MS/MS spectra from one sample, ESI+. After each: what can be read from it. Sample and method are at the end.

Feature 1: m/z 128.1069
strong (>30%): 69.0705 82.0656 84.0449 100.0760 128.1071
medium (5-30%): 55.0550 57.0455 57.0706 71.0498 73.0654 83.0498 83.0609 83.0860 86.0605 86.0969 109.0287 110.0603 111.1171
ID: Mass differences fit C2H4 to 100.0760, C2H6O to 82.0656. C7H14NO+; most likely C7H13NO as [M+H]+. No structure assigned. Confidence 0.76. The spectrum may be mixed. Observed at 143 s. Energy setting: 30.

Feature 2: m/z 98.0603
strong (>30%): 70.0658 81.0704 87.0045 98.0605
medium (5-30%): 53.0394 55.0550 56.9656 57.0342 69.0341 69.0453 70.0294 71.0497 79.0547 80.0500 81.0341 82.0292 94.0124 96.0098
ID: Mass differences fit CO to 70.0658. Small ions: 81.0341 C5H5O+, 71.0497 C4H7O+, 70.0658 C4H8N+, 70.0294 C3H4NO+, 69.0341 C4H5O+. Commonly read as 70.0658 (proline immonium), though other structures fit. The spectrum may be mixed. Observed at 144 s. Energy setting: 30.

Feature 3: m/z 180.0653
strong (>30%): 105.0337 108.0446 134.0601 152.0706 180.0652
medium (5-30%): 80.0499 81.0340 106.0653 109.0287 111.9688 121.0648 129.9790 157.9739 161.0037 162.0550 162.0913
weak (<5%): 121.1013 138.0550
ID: Mass differences fit H2O to 162.0550, CO to 152.0706, CH2O2 to 134.0601, C2H5NO2 to 105.0337. Small ions: 152.0706 C8H10NO2+, 121.0648 C8H9O+, 109.0287 C6H5O2+, 108.0446 C6H6NO+, 81.0340 C5H5O+. Observed at 144 s. Energy setting: 30.

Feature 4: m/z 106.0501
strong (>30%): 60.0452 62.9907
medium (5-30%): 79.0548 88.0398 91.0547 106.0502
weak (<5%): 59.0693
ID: Mass differences fit H2O to 88.0398, CH2O2 to 60.0452. [M+H]+ of C3H7NO3, probably SERINE, NC(CO)C(=O)O. Observed at 142 s. Energy setting: 30.

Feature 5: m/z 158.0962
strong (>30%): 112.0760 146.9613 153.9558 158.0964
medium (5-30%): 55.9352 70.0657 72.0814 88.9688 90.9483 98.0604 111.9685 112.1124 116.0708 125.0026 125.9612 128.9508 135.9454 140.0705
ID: Small ions: 70.0657 C4H8N+. Commonly read as 70.0657 (proline immonium), though other structures fit. The spectrum may be mixed. Observed at 142 s. Energy setting: 30.

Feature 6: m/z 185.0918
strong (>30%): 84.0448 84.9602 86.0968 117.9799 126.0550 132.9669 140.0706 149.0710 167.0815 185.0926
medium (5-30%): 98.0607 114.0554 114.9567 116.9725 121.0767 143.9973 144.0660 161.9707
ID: Mass differences fit H2O to 167.0815, 2 H2O to 149.0710, CH3NO to 140.0706. Best ion formula, uncertain: C8H13N2O3+. Confidence 0.77. The spectrum may be mixed. Observed at 146 s. Energy setting: 30.

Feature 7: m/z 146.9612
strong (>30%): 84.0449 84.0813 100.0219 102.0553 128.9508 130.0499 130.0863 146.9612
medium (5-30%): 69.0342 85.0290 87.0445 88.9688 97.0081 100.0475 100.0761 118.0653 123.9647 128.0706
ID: Mass differences fit H2O to 128.9508. The spectrum may be mixed. Observed at 143 s. Energy setting: 30.

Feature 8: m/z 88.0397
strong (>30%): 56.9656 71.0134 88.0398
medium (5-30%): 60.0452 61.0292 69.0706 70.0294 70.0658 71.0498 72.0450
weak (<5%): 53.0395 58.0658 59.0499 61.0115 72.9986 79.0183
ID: Mass differences fit NH3 to 71.0134, HCN to 61.0292, CO to 60.0452. Small ions: 72.0450 C3H6NO+, 71.0134 C3H3O2+, 70.0294 C3H4NO+. Observed at 144 s. Energy setting: 30.

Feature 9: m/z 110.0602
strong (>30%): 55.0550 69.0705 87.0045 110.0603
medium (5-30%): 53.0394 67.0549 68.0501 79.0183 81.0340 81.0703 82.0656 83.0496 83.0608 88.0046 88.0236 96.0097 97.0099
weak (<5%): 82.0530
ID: Ion formula C6H8NO+; adduct and structure open. Possibly formed in the source. The spectrum may be mixed. Observed at 146 s. Energy setting: 30.

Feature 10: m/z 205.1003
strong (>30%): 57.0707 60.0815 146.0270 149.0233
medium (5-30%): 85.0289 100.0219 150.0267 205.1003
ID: Mass differences fit C3H9N to 146.0270. Small ions: 85.0289 C4H5O2+. Observed at 146 s. Energy setting: 30.

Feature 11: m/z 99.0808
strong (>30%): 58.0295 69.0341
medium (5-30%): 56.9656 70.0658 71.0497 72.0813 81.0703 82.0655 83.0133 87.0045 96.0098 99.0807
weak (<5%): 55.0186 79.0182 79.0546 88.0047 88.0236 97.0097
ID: Small ions: 81.0703 C6H9+, 71.0497 C4H7O+, 70.0658 C4H8N+, 69.0341 C4H5O+. The spectrum may be mixed. Observed at 144 s. Energy setting: 30.

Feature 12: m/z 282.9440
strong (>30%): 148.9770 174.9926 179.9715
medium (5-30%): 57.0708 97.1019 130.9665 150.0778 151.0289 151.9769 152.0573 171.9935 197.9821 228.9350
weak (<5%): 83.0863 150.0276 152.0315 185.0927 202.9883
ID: Likely iron adduct ion: FeC5H9NO7S+. Confidence 0.69. Observed at 144 s. Energy setting: 30.

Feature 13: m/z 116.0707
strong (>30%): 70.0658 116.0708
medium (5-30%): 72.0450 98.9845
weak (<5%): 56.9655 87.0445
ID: Mass differences fit CH2O2 to 70.0658. [M+H]+ of C5H9NO2; probably Proline, O=C(O)C1CCCN1 or a near isomer. Class: Carboxylic acids and derivatives. Confidence 0.81. Observed at 145 s. Energy setting: 30.
Possible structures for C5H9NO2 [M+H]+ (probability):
Proline, O=C(O)C1CCCN1 40%
something else 60%

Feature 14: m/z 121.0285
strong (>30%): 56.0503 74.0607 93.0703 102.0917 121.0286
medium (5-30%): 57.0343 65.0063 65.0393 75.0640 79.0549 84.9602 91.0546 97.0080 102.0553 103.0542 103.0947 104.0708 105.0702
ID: Best ion formula, uncertain: C7H5O2+. Possibly formed in the source. Much of the strong signal is not assigned to this ion. The spectrum may be mixed. Observed at 145 s. Energy setting: 30.

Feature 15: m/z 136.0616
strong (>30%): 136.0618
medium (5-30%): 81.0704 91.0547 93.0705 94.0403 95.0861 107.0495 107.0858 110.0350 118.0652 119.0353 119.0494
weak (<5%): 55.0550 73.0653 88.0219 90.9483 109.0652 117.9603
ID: Best ion formula, uncertain: C5H6N5+. The spectrum may be mixed. Observed at 145 s. Energy setting: 30.

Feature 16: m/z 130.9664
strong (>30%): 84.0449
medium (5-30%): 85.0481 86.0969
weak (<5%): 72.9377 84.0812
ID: Unknown. The spectrum may be mixed. Observed at 144 s. Energy setting: 30.

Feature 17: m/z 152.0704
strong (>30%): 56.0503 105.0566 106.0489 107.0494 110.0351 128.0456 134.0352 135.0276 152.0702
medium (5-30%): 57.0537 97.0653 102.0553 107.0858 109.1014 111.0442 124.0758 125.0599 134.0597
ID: Best ion formula, uncertain: C8H10NO2+. The spectrum may be mixed. Observed at 144 s. Energy setting: 30.

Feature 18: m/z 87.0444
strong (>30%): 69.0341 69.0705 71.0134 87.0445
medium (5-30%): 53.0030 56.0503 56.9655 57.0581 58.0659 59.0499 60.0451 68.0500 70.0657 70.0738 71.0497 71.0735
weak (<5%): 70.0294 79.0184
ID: Mass differences fit H2O to 69.0341, CO to 59.0499. Small ions: 71.0497 C4H7O+, 71.0134 C3H3O2+, 69.0341 C4H5O+. Observed at 145 s. Energy setting: 30.

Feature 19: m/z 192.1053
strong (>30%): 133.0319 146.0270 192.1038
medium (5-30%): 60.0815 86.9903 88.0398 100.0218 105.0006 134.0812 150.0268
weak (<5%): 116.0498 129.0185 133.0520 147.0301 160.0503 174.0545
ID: Mass differences fit C3H9N to 133.0319. Best ion formula, uncertain: C8H18NO2S+. Confidence 0.51. The spectrum may be mixed. Observed at 147 s. Energy setting: 30.

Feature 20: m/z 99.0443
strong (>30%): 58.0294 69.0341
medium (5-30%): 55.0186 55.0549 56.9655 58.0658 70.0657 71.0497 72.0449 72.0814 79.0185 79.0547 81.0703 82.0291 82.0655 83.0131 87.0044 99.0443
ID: Mass differences fit CH2O to 69.0341. Small ions: 83.0131 C4H3O2+, 71.0497 C4H7O+, 69.0341 C4H5O+. The spectrum may be mixed. Observed at 146 s. Energy setting: 30.

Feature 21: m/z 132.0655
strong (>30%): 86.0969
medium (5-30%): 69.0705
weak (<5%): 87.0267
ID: Ion formula C5H10NO3+; adduct and structure open. Much of the strong signal is not assigned to this ion. The spectrum may be mixed. Observed at 147 s. Energy setting: 30.

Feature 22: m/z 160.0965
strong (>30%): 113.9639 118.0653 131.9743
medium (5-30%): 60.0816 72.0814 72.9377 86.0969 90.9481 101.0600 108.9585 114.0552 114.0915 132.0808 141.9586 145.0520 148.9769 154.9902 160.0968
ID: Best ion formula, uncertain: C7H14NO3+. Much of the strong signal is not assigned to this ion. The spectrum may be mixed. Observed at 146 s. Energy setting: 30.

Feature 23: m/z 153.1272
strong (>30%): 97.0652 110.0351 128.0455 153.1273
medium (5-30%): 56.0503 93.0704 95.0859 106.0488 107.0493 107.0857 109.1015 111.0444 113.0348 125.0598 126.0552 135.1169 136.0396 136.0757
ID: Mass differences fit C4H8 to 97.0652. Ion formula C10H17O+; adduct and structure open. The spectrum may be mixed. Observed at 145 s. Energy setting: 30.

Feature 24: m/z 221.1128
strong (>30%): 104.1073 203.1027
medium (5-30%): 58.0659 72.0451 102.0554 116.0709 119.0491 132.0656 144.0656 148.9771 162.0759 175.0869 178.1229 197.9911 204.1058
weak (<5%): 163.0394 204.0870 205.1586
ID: Mass differences fit H2O to 203.1027. C8H17N2O5+; most likely C8H16N2O5 as [M+H]+. No structure assigned. Confidence 0.84. Observed at 143 s. Energy setting: 30.
Possible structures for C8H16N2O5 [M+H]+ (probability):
5-amino-2-(2,3-dihydroxypropylamino)-5-oxopentanoic acid, NC(=O)CCC(NCC(O)CO)C(=O)O 8%
CC(NC(CCC(N)=O)C(=O)O)C(O)O 6%
something else 86%

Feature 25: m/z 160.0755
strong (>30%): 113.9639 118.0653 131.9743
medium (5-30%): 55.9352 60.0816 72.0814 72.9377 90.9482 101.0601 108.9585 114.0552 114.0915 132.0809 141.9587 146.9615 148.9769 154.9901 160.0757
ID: Mass differences fit C2H2O to 118.0653. Best ion formula, uncertain: C10H10NO+. This scan alone may not settle the call. Much of the strong signal is not assigned to this ion. The spectrum may be mixed. Observed at 143 s. Energy setting: 30.

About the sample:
Organism or sample type: Mus musculus
Instrument: Thermo Q Exactive Orbitrap
Study design: Mice underwent unilateral renal ischemia-reperfusion (UIR) or sham surgery, then received FG4592 or vehicle daily for 18 days. Kidney metabolomes at day 21 were compared to study the AKI to CKD transition and the effect of FG4592.
This injection: time: day 21 after surgery; method: positive mode; treatment: unilateral ischemia-reperfusion (UIR); material: kidney; strain: C57BL/6
Project: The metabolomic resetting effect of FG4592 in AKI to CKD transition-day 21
